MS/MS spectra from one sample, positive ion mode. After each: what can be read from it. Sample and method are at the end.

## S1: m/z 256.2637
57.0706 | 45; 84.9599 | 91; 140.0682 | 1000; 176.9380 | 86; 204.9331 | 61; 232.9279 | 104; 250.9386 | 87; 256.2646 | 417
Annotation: Ion formula probably C16H34NO+. May be an in-source fragment. Much of the strong signal is not assigned to this ion. Eluted at 295 s.

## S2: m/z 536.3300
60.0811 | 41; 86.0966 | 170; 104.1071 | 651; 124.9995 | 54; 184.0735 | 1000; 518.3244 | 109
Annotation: Low-mass fragments fit 104.1071 C5H14NO+, 86.0966 C5H12N+. Formula candidates: C24H52NNaO8P+, score 0.13. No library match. Eluted at 294 s.

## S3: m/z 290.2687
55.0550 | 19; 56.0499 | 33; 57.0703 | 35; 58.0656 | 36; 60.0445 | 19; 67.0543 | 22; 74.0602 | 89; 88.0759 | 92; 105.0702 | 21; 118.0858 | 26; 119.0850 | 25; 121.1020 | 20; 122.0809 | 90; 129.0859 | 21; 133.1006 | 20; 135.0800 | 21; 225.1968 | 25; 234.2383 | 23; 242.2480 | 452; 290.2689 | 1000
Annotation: Peaks explained: 242.2480 C15H32NO+, 122.0809 C4H12NO3+, 88.0759 C4H10NO+, 74.0602 C3H8NO+. Likely formula C16H35NO3 ([M+H]+, ion C16H36NO3+). Likely class: Organonitrogen compounds. Eluted at 296 s.
Chance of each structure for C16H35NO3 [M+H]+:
- N,N-bis(2-hydroxyethyl)dodecan-1-amine oxide, CCCCCCCCCCCC[N+]([O-])(CCO)CCO, p=0.49
- none of these, p=0.51

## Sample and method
Species: Mus musculus
Instrument: Q Exactive
Study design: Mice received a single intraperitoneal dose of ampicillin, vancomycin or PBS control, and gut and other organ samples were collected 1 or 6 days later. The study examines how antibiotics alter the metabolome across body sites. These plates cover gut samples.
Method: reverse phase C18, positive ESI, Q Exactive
Extract: methanol-water (1:1)
Material: stomach
Dataset: ABX 3D Mouse Plates 1-16
